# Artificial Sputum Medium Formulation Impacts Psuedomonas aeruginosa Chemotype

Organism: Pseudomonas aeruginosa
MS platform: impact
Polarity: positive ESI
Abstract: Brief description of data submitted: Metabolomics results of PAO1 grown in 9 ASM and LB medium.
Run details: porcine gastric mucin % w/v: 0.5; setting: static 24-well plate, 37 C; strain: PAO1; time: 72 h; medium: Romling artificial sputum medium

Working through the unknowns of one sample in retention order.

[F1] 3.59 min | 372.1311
157.0744 5
209.0694 64 C13H9N2O+
210.0786 51 C13H10N2O+•
211.0859 100 C13H11N2O+
212.0887 10
229.0736 5
272.0757 5
357.1120 6
358.1114 5
372.1328 77 precursor
What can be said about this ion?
Tentatively O=C(Nc1cccc(C(F)(F)F)c1)c1ccccc1NCc1ccncc1 (C20H16F3N3O, [M+H]+). This scan alone may not settle the call.
Chance of each structure for C20H16F3N3O [M+H]+: O=C(Nc1cccc(C(F)(F)F)c1)c1ccccc1NCc1ccncc1, p=0.60; none of these, p=0.40

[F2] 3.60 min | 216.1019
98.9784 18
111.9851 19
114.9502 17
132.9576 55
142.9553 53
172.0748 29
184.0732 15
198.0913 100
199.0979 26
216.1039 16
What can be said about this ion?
The ion is C13H14NO2+. Much of the strong signal is not assigned to this ion.

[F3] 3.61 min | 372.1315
157.0745 4
197.0717 7 C12H9N2O+
209.0700 63 C13H9N2O+
210.0784 65 C13H10N2O+•
211.0856 100 C13H11N2O+
212.0882 4
239.0775 4
252.0892 6
357.1064 6
372.1318 50 precursor
Annotation?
Tentatively O=C(Nc1cccc(C(F)(F)F)c1)c1ccccc1NCc1ccncc1 (C20H16F3N3O, [M+H]+). This scan alone may not settle the call.
Chance of each structure for C20H16F3N3O [M+H]+: O=C(Nc1cccc(C(F)(F)F)c1)c1ccccc1NCc1ccncc1, p=0.59; none of these, p=0.41

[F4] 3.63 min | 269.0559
136.0630 6
152.0467 6
153.0477 5
179.0594 100 C12H7N2+ loss of C2H2O4
182.0858 5
211.0861 5
223.0522 16
224.0542 7
251.0459 58
252.0487 9
What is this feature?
Best ion formula, uncertain: C14H9N2O4+. This scan alone may not settle the call.
Chance of each structure for C14H8N2O4 [M+H]+: Phenazine-1,6-dicarboxylic acid, O=C(O)c1cccc2nc3c(C(=O)O)cccc3nc12, p=0.14; phenazine-1,4-dicarboxylic acid, O=C(O)c1ccc(C(=O)O)c2nc3ccccc3nc12, p=0.03; phenazine-1,8-dicarboxylic acid, O=C(O)c1ccc2nc3cccc(C(=O)O)c3nc2c1, p=0.03; phenazine-1,9-dicarboxylic acid, O=C(O)c1cccc2nc3cccc(C(=O)O)c3nc12, p=0.03; none of these, p=0.77

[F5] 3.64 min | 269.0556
152.0832 7
153.0470 8
179.0597 100 C12H7N2+ loss of C2H2O4
180.0609 8
194.0469 7
211.0615 8
223.0500 12 C13H7N2O2+ loss of CH2O2
251.0452 75
252.0499 9
269.0563 8 precursor
What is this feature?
Likely Phenazine-1,6-dicarboxylic acid, O=C(O)c1cccc2nc3c(C(=O)O)cccc3nc12 (C14H8N2O4, [M+H]+).
Chance of each structure for C14H8N2O4 [M+H]+: Phenazine-1,6-dicarboxylic acid, O=C(O)c1cccc2nc3c(C(=O)O)cccc3nc12, p=0.76; none of these, p=0.24

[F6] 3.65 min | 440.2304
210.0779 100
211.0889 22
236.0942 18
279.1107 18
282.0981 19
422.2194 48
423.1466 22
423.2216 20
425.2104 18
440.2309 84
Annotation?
Precursor loses H2O to 422.2194. No formula scored well. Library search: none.

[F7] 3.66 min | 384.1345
174.0547 4
211.0860 64 C13H11N2O+
212.0890 8
223.0860 100 C14H11N2O+
224.0897 15
366.1240 19 C23H16N3O2+ loss of H2O
367.1273 5
384.1339 15 precursor
Identity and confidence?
Best ion formula, uncertain: C23H18N3O3+. This scan alone may not settle the call.

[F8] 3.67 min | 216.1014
98.9753 14
132.9588 27
159.0681 15 C10H9NO+•
170.0594 16 C11H8NO+ loss of C2H6O
172.0749 32 C11H10NO+ loss of C2H4O
182.0960 15
183.0693 17
184.0742 17
198.0911 100 C13H12NO+ loss of H2O
216.0998 21 precursor
Annotation?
Likely formula C13H13NO2 ([M+H]+, ion C13H14NO2+).

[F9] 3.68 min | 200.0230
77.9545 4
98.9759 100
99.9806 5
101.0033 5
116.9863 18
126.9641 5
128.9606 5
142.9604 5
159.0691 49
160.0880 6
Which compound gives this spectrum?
Reads as inorganic or metal-containing ion.

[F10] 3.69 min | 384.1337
211.0861 69 C13H11N2O+
212.0896 7
223.0861 100 C14H11N2O+
224.0893 22
366.1232 15 C23H16N3O2+ loss of H2O
367.1281 5
384.1335 18 precursor
Which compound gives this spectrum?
Best ion formula, uncertain: C23H18N3O3+. This scan alone may not settle the call.

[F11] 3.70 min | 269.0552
152.0494 4
179.0596 99 C12H7N2+ loss of C2H2O4
180.0627 11
194.0472 6
207.0548 4
223.0502 26 C13H7N2O2+ loss of CH2O2
224.0533 4
251.0443 100
252.0477 10
269.0549 5 precursor
Which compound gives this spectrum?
Likely Phenazine-1,6-dicarboxylic acid, O=C(O)c1cccc2nc3c(C(=O)O)cccc3nc12 (C14H8N2O4, [M+H]+).
Chance of each structure for C14H8N2O4 [M+H]+: Phenazine-1,6-dicarboxylic acid, O=C(O)c1cccc2nc3c(C(=O)O)cccc3nc12, p=0.79; none of these, p=0.21

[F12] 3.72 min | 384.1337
174.0547 3
211.0859 59 C13H11N2O+
212.0894 7
223.0860 100 C14H11N2O+
224.0889 19
366.1237 15 C23H16N3O2+ loss of H2O
367.1268 5
384.1333 15 precursor
Annotation?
Best ion formula, uncertain: C23H18N3O3+. This scan alone may not settle the call.

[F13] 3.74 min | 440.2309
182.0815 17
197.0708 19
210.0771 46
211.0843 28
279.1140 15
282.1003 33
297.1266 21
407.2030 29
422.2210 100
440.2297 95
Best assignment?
Precursor loses H2O to 422.2210. No formula scored well. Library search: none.

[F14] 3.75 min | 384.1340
174.0548 3
211.0857 53 C13H11N2O+
212.0892 7
223.0860 100 C14H11N2O+
224.0893 16
366.1236 15 C23H16N3O2+ loss of H2O
384.1343 14 precursor
Which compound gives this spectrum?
Best ion formula, uncertain: C23H18N3O3+. This scan alone may not settle the call.

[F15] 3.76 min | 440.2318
197.0722 15
210.0793 100 C13H10N2O+•
211.0857 30 C13H11N2O+
251.1144 15
282.1003 31 C19H12N3+
297.1217 13
422.2202 70 C28H28N3O+ loss of H2O
423.2268 24
425.2098 17 C27H27N3O2+•
440.2297 89 precursor
Annotation?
Best ion formula, uncertain: C28H30N3O2+.
